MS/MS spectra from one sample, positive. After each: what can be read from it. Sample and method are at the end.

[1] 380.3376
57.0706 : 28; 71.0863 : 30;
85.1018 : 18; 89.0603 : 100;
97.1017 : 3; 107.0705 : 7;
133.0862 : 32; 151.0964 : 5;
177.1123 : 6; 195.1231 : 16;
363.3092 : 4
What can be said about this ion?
[M+NH4]+ of C20H42O5; probably 3,6,9,12-Tetraoxatetracosan-1-ol, CCCCCCCCCCCCOCCOCCOCCOCCO or a near isomer. Class: Organooxygen compounds. (p = 0.81). RT = 632 s.
Possible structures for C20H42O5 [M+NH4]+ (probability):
  81% 3,6,9,12-Tetraoxatetracosan-1-ol, CCCCCCCCCCCCOCCOCCOCCOCCO
  5% 2-[2-[2-[2-(5-methylundecoxy)ethoxy]ethoxy]ethoxy]ethanol, CCCCCCC(C)CCCCOCCOCCOCCOCCO
  14% not listed
Assigned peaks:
  57.0706 = C4H9+
  71.0863 = C5H11+
  85.1018 = C6H13+
  107.0705 = C4H11O3+
  151.0964 = C6H15O4+
  195.1231 = C8H19O5+

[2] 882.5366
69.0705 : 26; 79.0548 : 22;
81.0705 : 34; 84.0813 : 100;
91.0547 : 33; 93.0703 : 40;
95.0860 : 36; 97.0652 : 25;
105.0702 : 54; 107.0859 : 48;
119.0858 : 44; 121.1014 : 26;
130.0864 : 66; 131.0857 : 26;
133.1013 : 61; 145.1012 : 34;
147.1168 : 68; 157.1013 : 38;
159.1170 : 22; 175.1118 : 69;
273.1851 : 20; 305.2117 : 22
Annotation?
Tentative composition C50H76NO12+. (p = 0.81). RT = 618 s.
Possible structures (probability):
  18% COC1CC(CC(C)C2CC(=O)C(C)=CC(C)C(O)C(OC)C(=O)C(C)CC(C)C=CC=CC=C(C)C(O)CC3CCC(C)C(O)(O3)C(=O)C(=O)N3CCCCC3C(=O)O2)CCC1O as [M+H-H2O]+
  5% COC1CC(CC(C)C2CC(=O)C(C)C=C(C)C(O)C(OC)C(=O)C(C)CC(C)C=CC=CC=C(C)C=CC3CCC(C)C(O)(O3)C(=O)C(=O)N3CCCCC3C(=O)O2)CCC1O as [M+H]+
  3% 41-O-demethylrapamycin, COC1CC2CCC(C)C(O)(O2)C(=O)C(=O)N2CCCCC2C(=O)OC(C(C)CC2CCC(O)C(O)C2)CC(=O)C(C)C=C(C)C(O)C(OC)C(=O)C(C)CC(C)C=CC=CC=C1C as [M+H-H2O]+
  74% not listed
Assigned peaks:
  69.0705 = C5H9+
  79.0548 = C6H7+
  81.0705 = C6H9+
  84.0813 = C5H10N+
  91.0547 = C7H7+
  93.0703 = C7H9+
  95.0860 = C7H11+
  97.0652 = C6H9O+
  105.0702 = C8H9+
  107.0859 = C8H11+
  119.0858 = C9H11+
  121.1014 = C9H13+
  130.0864 = C6H12NO2+
  131.0857 = C10H11+
  133.1013 = C10H13+
  145.1012 = C11H13+
  147.1168 = C11H15+
  157.1013 = C12H13+
  159.1170 = C12H15+
  175.1118 = C12H15O+
  273.1851 = C18H25O2+
  305.2117 = C19H29O3+

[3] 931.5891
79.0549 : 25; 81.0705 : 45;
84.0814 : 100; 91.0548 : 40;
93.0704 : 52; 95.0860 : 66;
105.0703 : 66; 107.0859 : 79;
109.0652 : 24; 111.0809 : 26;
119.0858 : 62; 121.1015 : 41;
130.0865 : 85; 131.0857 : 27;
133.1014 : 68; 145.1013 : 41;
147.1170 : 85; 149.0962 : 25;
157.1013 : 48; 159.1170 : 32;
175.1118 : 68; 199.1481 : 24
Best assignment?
Likely Rapamycin, COC1CC2CCC(C)C(O)(O2)C(=O)C(=O)N2CCCCC2C(=O)OC(C(C)CC2CCC(O)C(OC)C2)CC(=O)C(C)C=C(C)C(O)C(OC)C(=O)C(C)CC(C)C=CC=CC=C1C (C51H79NO13, [M+NH4]+). (p = 0.78). RT = 618 s.
Possible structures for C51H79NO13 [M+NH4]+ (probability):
  78% Rapamycin, COC1CC2CCC(C)C(O)(O2)C(=O)C(=O)N2CCCCC2C(=O)OC(C(C)CC2CCC(O)C(OC)C2)CC(=O)C(C)C=C(C)C(O)C(OC)C(=O)C(C)CC(C)C=CC=CC=C1C
  4% Seco Rapamycin, COC(CC1CCC(C)C(O)(C(=O)C(=O)N2CCCCC2C(=O)O)O1)C(C)=CC=CC=CC(C)CC(C)C(=O)C(OC)C(O)C(C)=CC(C)C(=O)C=CC(C)CC1CCC(O)C(OC)C1
  18% not listed
Assigned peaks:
  79.0549 = C6H7+
  81.0705 = C6H9+
  84.0814 = C5H10N+ tetrahydropyridinium (piperidine type)
  91.0548 = C7H7+
  93.0704 = C7H9+
  95.0860 = C7H11+
  105.0703 = C8H9+
  107.0859 = C8H11+
  109.0652 = C7H9O+
  111.0809 = C7H11O+
  119.0858 = C9H11+
  121.1015 = C9H13+
  130.0865 = C6H12NO2+
  131.0857 = C10H11+
  133.1014 = C10H13+
  145.1013 = C11H13+
  147.1170 = C11H15+
  149.0962 = C10H13O+
  157.1013 = C12H13+
  159.1170 = C12H15+
  175.1118 = C12H15O+
  199.1481 = C15H19+

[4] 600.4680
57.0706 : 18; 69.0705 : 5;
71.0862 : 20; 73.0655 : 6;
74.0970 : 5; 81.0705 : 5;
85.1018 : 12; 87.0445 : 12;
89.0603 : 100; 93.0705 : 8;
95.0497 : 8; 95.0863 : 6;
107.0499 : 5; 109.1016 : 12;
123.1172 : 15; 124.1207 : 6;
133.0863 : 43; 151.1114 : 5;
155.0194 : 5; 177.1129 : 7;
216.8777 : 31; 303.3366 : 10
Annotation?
Tentatively Polidocanol, CCCCCCCCCCCCOCCOCCOCCOCCOCCOCCOCCOCCOCCO or a related isomer (C30H62O10, [M+NH4]+). (p = 0.57). RT = 627 s.
Possible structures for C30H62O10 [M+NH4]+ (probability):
  57% Polidocanol, CCCCCCCCCCCCOCCOCCOCCOCCOCCOCCOCCOCCOCCO
  5% CCCCCCCCCCCCC(O)COCCOCCOCCOCCOCCOCCOCCOCCO
  3% CCCCCCCCCCCC(O)OCCOCCOCCOCCOCCOCCOCCOCCOCC
  35% not listed
Assigned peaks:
  57.0706 = C4H9+
  69.0705 = C5H9+
  71.0862 = C5H11+
  73.0655 = C4H9O+
  81.0705 = C6H9+
  85.1018 = C6H13+
  87.0445 = C4H7O2+
  89.0603 = C4H9O2+
  93.0705 = C7H9+
  95.0497 = C6H7O+
  95.0863 = C7H11+
  107.0499 = C7H7O+
  109.1016 = C8H13+
  123.1172 = C9H15+
  133.0863 = C6H13O3+
  151.1114 = C10H15O+
  155.0194 = C3H7O7+
  177.1129 = C8H17O4+

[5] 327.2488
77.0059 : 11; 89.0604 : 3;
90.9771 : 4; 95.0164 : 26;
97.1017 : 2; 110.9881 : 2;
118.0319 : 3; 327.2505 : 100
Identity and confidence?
Small ions: 97.1017 C7H13+, 89.0604 C4H9O2+. No confident formula. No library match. RT = 616 s

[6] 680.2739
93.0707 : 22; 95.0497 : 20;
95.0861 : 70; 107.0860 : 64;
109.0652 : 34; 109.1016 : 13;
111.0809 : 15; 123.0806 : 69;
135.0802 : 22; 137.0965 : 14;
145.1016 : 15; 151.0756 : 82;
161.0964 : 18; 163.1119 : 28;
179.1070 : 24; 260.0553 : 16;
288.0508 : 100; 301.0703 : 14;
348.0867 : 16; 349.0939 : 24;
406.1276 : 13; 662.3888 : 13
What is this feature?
C36H42NO12+; most likely C36H41NO12 as [M+H]+. No structure assigned. Class: Naphthofurans. (p = 0.71). RT = 633 s.
Assigned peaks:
  93.0707 = C7H9+
  95.0497 = C6H7O+
  95.0861 = C7H11+
  107.0860 = C8H11+
  109.0652 = C7H9O+
  109.1016 = C8H13+
  111.0809 = C7H11O+
  123.0806 = C8H11O+
  135.0802 = C9H11O+
  137.0965 = C9H13O+
  145.1016 = C11H13+
  151.0756 = C9H11O2+
  161.0964 = C11H13O+
  163.1119 = C11H15O+
  179.1070 = C11H15O2+
  260.0553 = C13H10NO5+
  288.0508 = C14H10NO6+
  301.0703 = C16H13O6+
  348.0867 = C20H14NO5+
  349.0939 = C20H15NO5+•
  406.1276 = C23H20NO6+

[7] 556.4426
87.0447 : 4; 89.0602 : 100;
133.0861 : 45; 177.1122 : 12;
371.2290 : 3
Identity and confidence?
[M+NH4]+ of C28H58O9; probably Octaethylene glycol monododecyl ether, CCCCCCCCCCCCOCCOCCOCCOCCOCCOCCOCCOCCO or a near isomer. Class: Organooxygen compounds. (p = 0.73). RT = 623 s.
Possible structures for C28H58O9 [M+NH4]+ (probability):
  73% Octaethylene glycol monododecyl ether, CCCCCCCCCCCCOCCOCCOCCOCCOCCOCCOCCOCCO
  27% not listed
Assigned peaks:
  89.0602 = C4H9O2+
  133.0861 = C6H13O3+
  177.1122 = C8H17O4+

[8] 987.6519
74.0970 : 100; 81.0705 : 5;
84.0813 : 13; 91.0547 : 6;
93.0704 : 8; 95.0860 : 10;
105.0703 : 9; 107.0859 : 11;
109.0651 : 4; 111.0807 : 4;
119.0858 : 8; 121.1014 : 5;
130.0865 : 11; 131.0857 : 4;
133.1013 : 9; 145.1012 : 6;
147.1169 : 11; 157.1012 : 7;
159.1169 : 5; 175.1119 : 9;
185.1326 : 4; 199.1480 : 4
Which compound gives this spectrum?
Tentatively CCOC1CCC(CC(C)C2CC(=O)C(C)C=C(C)C(OCC)C(OC)C(=O)C(C)CC(C)C=CC=CC=C(C)C(OC)CC3CCC(C)C(O)(O3)C(=O)C(=O)N3CCCCC3C(=O)O2)CC1OC or a related isomer (C55H87NO13, [M+NH4]+). (p = 0.52). RT = 618 s.
Possible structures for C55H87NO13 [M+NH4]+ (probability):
  6% CCCCOC1CCC(CC(C)C2CC(=O)C(C)C=C(C)C(O)C(OC)C(=O)C(C)CC(C)C=CC=CC=C(C)C(OC)CC3CCC(C)C(O)(O3)C(=O)C(=O)N3CCCCC3C(=O)O2)CC1OC
  6% CCOC1CCC(CC(C)C2CC(=O)C(C)C=C(C)C(OCC)C(OC)C(=O)C(C)CC(C)C=CC=CC=C(C)C(OC)CC3CCC(C)C(O)(O3)C(=O)C(=O)N3CCCCC3C(=O)O2)CC1OC
  5% C=C1C(C)CC(C)C=CC=CC=C(C)C(OC)CC2CCC(C)C(O)(O2)C(=O)C(=O)N2CCCCC2C(=O)OC(C(C)CC2CCC(OCCOC)C(OC)C2)CC(=O)C(C)C=C(C)C(O)C1OC
  4% CCCOC1CCC(CC(C)C2CC(=O)C(C)C=C(C)C(OC)C(OC)C(=O)C(C)CC(C)C=CC=CC=C(C)C(OC)CC3CCC(C)C(O)(O3)C(=O)C(=O)N3CCCCC3C(=O)O2)CC1OC
  79% not listed
Assigned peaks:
  74.0970 = C4H12N+
  81.0705 = C6H9+
  84.0813 = C5H10N+
  91.0547 = C7H7+
  93.0704 = C7H9+
  95.0860 = C7H11+
  105.0703 = C8H9+
  107.0859 = C8H11+
  119.0858 = C9H11+
  121.1014 = C9H13+
  130.0865 = C6H12NO2+
  133.1013 = C10H13+
  145.1012 = C11H13+
  147.1169 = C11H15+
  157.1012 = C12H13+
  159.1169 = C12H15+
  175.1119 = C12H15O+

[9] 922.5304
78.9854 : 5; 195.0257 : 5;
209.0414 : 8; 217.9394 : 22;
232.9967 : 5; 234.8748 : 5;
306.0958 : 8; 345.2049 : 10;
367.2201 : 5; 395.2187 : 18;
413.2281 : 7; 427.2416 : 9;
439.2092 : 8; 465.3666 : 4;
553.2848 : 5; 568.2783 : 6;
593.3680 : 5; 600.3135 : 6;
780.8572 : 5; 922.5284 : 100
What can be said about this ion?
The ion is C50H77NNaO13+. (p = 0.98). RT = 613 s.
Assigned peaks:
  209.0414 = C8H10NaO5+
  306.0958 = C13H17NNaO6+
  345.2049 = C19H30NaO4+
  395.2187 = C23H32NaO4+
  413.2281 = C32H29+
  439.2092 = C24H32NaO6+
  568.2783 = C28H42NO11+
  600.3135 = C31H47NNaO9+
  922.5284 = precursor

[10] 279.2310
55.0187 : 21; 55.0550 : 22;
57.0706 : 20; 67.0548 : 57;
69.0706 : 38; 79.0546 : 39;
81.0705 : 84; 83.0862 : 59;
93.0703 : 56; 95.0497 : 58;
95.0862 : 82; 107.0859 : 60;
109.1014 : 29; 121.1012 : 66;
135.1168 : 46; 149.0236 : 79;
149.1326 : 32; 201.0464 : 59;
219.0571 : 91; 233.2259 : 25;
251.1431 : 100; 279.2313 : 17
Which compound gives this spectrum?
The ion is C18H31O2+. (p = 1.00). RT = 622 s.
Assigned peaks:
  55.0187 = C3H3O+
  55.0550 = C4H7+
  57.0706 = C4H9+
  67.0548 = C5H7+
  69.0706 = C5H9+
  79.0546 = C6H7+
  81.0705 = C6H9+
  83.0862 = C6H11+
  93.0703 = C7H9+
  95.0497 = C6H7O+
  95.0862 = C7H11+
  107.0859 = C8H11+
  109.1014 = C8H13+
  121.1012 = C9H13+
  135.1168 = C10H15+
  149.1326 = C11H17+
  233.2259 = C17H29+ loss of CH2O2
  279.2313 = precursor

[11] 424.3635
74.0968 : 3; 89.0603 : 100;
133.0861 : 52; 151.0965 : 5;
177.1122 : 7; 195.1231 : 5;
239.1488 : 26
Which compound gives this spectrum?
[M+NH4]+ of C22H46O6; probably Laureth-5, CCCCCCCCCCCCOCCOCCOCCOCCOCCO or a near isomer. Class: Organooxygen compounds. (p = 0.77). RT = 626 s.
Possible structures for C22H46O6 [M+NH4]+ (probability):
  48% Laureth-5, CCCCCCCCCCCCOCCOCCOCCOCCOCCO
  17% CCCCCCCCCCC(C)OCCOCCOCCOCCOCCO
  9% CCCCCCCCCC(CC)OCCOCCOCCOCCOCCO
  4% CCCCCCCC(CCCC)OCCOCCOCCOCCOCCO
  22% not listed
Assigned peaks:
  151.0965 = C6H15O4+
  195.1231 = C8H19O5+
  239.1488 = C10H23O6+

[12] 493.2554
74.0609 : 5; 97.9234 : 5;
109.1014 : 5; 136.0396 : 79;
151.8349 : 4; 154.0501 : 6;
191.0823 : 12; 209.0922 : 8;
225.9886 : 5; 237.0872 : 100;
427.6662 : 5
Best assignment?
Tentatively CCCCC1C(=O)OC(C)C(NC(=O)c2cccc(N)c2O)C(=O)OC(C)C1OC(=O)CC(C)C or a related isomer (C25H36N2O8, [M+H]+). Class: Carboxylic acids and derivatives. (p = 0.51). RT = 623 s.
Possible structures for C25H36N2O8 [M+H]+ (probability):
  38% CCCCC1C(=O)OC(C)C(NC(=O)c2cccc(N)c2O)C(=O)OC(C)C1OC(=O)CC(C)C
  3% CCCCC1C(=O)OC(C)C(NC(=O)c2cccc(N)c2O)C(=O)OC(C)C1OC(=O)C(C)CC (in silico)
  59% not listed
Assigned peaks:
  74.0609 = C3H8NO+
  109.1014 = C8H13+
  136.0396 = C7H6NO2+
  154.0501 = C7H8NO3+
  191.0823 = C10H11N2O2+
  209.0922 = C10H13N2O3+
  237.0872 = C11H13N2O4+

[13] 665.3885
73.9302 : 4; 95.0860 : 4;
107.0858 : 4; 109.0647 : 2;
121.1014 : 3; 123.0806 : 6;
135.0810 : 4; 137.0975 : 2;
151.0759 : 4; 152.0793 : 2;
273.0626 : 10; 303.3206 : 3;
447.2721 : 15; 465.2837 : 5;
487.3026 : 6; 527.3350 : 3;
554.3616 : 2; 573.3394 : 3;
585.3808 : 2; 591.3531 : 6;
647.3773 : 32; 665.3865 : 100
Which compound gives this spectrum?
Tentatively 3-O-Demethylmonensin B, CC1CC(C)C(O)(CO)OC1C1CC(C)C(C2(C)CCC(C3(C)CCC4(CC(O)C(C)C(C(C)C(O)C(C)C(=O)O)O4)O3)O2)O1 or a related isomer (C34H58O11, [M+Na]+). (p = 0.51). RT = 607 s.
Possible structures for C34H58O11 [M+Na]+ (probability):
  27% 3-O-Demethylmonensin B, CC1CC(C)C(O)(CO)OC1C1CC(C)C(C2(C)CCC(C3(C)CCC4(CC(O)C(C)C(C(C)C(O)C(C)C(=O)O)O4)O3)O2)O1
  73% not listed
Assigned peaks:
  95.0860 = C7H11+
  107.0858 = C8H11+
  109.0647 = C7H9O+
  121.1014 = C9H13+
  123.0806 = C8H11O+
  135.0810 = C9H11O+
  151.0759 = C9H11O2+
  447.2721 = C24H40NaO6+
  487.3026 = C27H44NaO6+
  527.3350 = C30H48NaO6+
  573.3394 = C31H50NaO8+ loss of C3H8O3
  647.3773 = C34H56NaO10+ loss of H2O
  665.3865 = precursor

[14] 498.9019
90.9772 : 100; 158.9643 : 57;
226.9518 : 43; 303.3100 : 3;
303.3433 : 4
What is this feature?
Probably not a sample metabolite as such: salt cluster ion, C7H3O10F6Na6+. (p = 0.96). RT = 633 s

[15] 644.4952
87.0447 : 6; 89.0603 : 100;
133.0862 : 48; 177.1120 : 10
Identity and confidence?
C32H70NO11+; most likely C32H66O11 as [M+NH4]+. No structure assigned. Class: Organooxygen compounds. (p = 0.89). RT = 621 s.
Possible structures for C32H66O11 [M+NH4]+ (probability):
  37% CCCCCCCCCCCCOCCOCCOCCOCCOCCOCCOCCOCCOCCOCCO
  6% CC(C)CC(C)CC(CC(C)C)OCCOCCOCCOCCOCCOCCOCCOCCOCCOCCO
  4% CCCCCCCCCCC(C)OCCOCCOCCOCCOCCOCCOCCOCCOCCOCCO (in silico)
  53% not listed
Assigned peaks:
  87.0447 = C4H7O2+
  89.0603 = C4H9O2+
  133.0862 = C6H13O3+
  177.1120 = C8H17O4+

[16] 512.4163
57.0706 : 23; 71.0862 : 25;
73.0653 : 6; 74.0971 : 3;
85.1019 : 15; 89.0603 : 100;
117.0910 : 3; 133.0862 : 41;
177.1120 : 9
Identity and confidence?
Tentatively Dodecylheptaglycol, CCCCCCCCCCCCOCCOCCOCCOCCOCCOCCOCCO or a related isomer (C26H54O8, [M+NH4]+). Class: Organooxygen compounds. (p = 0.53). RT = 629 s.
Possible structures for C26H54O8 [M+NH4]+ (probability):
  53% Dodecylheptaglycol, CCCCCCCCCCCCOCCOCCOCCOCCOCCOCCOCCO
  47% not listed
Assigned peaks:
  57.0706 = C4H9+
  71.0862 = C5H11+
  73.0653 = C4H9O+
  85.1019 = C6H13+
  89.0603 = C4H9O2+
  133.0862 = C6H13O3+
  177.1120 = C8H17O4+

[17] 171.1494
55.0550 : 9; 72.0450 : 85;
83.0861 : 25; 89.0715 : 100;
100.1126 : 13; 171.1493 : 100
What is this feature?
C9H19N2O+; most likely C9H18N2O as [M+H]+. No structure assigned. (p = 0.90). RT = 608 s.
Possible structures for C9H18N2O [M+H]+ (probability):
  15% 3-Cyclohexyl-1,1-dimethylurea, CN(C)C(=O)NC1CCCCC1
  85% not listed
Assigned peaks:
  55.0550 = C4H7+
  72.0450 = C3H6NO+ loss of C6H13N
  83.0861 = C6H11+ loss of C3H8N2O
  89.0715 = C3H9N2O+ loss of C6H10
  100.1126 = C6H14N+ loss of C3H5NO
  171.1493 = precursor

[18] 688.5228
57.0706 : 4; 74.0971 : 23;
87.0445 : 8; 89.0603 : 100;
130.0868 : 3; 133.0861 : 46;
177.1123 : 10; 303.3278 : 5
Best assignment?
Tentative composition C34H74NO12+. Class: Organooxygen compounds. (p = 0.89). RT = 619 s.
Assigned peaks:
  87.0445 = C4H7O2+
  89.0603 = C4H9O2+
  133.0861 = C6H13O3+
  177.1123 = C8H17O4+

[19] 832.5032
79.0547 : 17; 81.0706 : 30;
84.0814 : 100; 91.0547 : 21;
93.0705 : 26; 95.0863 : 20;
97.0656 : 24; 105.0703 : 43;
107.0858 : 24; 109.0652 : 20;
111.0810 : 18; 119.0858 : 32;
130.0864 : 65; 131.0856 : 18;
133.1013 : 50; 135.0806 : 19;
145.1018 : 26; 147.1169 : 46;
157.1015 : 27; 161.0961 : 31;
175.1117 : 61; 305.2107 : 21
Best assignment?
Tentative composition C38H70N7O13+. This spectrum alone may not be enough to confirm it. (p = 0.50). RT = 619 s.
Possible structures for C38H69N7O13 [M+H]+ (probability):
  34% CCCCCCCCCCCCCC(=O)NC(CCCN(O)C(C)=O)C(=O)NC(CCCN(O)C(C)=O)C(=O)NC(CO)C(=O)NC(CCCN(O)C(C)=O)C(=O)O
  66% not listed
Assigned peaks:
  79.0547 = C6H7+
  81.0706 = C6H9+
  84.0814 = C5H10N+
  91.0547 = C7H7+
  93.0705 = C7H9+
  95.0863 = C7H11+
  97.0656 = C6H9O+
  105.0703 = C8H9+
  107.0858 = C8H11+
  109.0652 = C7H9O+
  111.0810 = C7H11O+
  119.0858 = C9H11+
  130.0864 = C6H12NO2+
  131.0856 = C10H11+
  133.1013 = C10H13+
  135.0806 = C9H11O+
  145.1018 = C11H13+
  147.1169 = C11H15+
  157.1015 = C12H13+
  161.0961 = C11H13O+
  175.1117 = C12H15O+
  305.2107 = C19H29O3+

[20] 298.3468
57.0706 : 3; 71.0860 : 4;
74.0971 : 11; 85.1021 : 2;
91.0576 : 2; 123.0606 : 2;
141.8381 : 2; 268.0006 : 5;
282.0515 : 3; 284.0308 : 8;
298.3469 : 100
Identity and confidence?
The ion is C20H44N+. A better scan would help confirm this. RT = 610 s

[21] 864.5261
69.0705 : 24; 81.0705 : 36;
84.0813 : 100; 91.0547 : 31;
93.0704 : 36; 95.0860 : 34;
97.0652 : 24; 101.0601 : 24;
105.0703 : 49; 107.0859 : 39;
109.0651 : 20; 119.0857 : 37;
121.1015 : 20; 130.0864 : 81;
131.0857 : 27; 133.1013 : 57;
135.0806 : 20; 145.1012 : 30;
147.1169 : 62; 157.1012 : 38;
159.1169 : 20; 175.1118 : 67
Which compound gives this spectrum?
Tentative composition C50H74NO11+. (p = 0.69). RT = 618 s.
Possible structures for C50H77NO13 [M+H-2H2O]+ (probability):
  17% COC1CC(CC(C)C2CC(=O)C(C)C=C(C)C(O)C(OC)C(=O)C(C)CC(C)C=CC=CC=C(C)C(O)CC3CCC(C)C(O)(O3)C(=O)C(=O)N3CCCCC3C(=O)O2)CCC1O
  3% 41-O-demethylrapamycin, COC1CC2CCC(C)C(O)(O2)C(=O)C(=O)N2CCCCC2C(=O)OC(C(C)CC2CCC(O)C(O)C2)CC(=O)C(C)C=C(C)C(O)C(OC)C(=O)C(C)CC(C)C=CC=CC=C1C
  80% not listed
Assigned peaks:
  69.0705 = C5H9+
  81.0705 = C6H9+
  84.0813 = C5H10N+
  91.0547 = C7H7+
  93.0704 = C7H9+
  95.0860 = C7H11+
  97.0652 = C6H9O+
  101.0601 = C5H9O2+
  105.0703 = C8H9+
  107.0859 = C8H11+
  109.0651 = C7H9O+
  119.0857 = C9H11+
  121.1015 = C9H13+
  130.0864 = C6H12NO2+
  131.0857 = C10H11+
  133.1013 = C10H13+
  135.0806 = C9H11O+
  145.1012 = C11H13+
  147.1169 = C11H15+
  157.1012 = C12H13+
  159.1169 = C12H15+
  175.1118 = C12H15O+

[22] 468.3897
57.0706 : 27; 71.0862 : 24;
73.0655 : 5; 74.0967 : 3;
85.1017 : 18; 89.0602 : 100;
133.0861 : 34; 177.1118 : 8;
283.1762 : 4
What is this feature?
Tentatively Hexaethylene glycol monododecyl ether, CCCCCCCCCCCCOCCOCCOCCOCCOCCOCCO or a related isomer (C24H50O7, [M+NH4]+). Class: Organooxygen compounds. (p = 0.57). RT = 630 s.
Possible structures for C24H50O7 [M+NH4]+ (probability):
  57% Hexaethylene glycol monododecyl ether, CCCCCCCCCCCCOCCOCCOCCOCCOCCOCCO
  43% not listed
Assigned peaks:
  57.0706 = C4H9+
  71.0862 = C5H11+
  73.0655 = C4H9O+
  85.1017 = C6H13+
  283.1762 = C12H27O7+

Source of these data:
Mass spectrometer: Q Exactive HF
Preparation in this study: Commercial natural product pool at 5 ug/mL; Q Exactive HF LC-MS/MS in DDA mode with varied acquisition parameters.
This injection: material: commercial natural products pool; dose: 5 ug/mL; method: DDA, MS2 resolution 15K
Dataset: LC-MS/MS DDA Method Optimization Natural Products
Tags: Natural compounds, Parameters, DDA
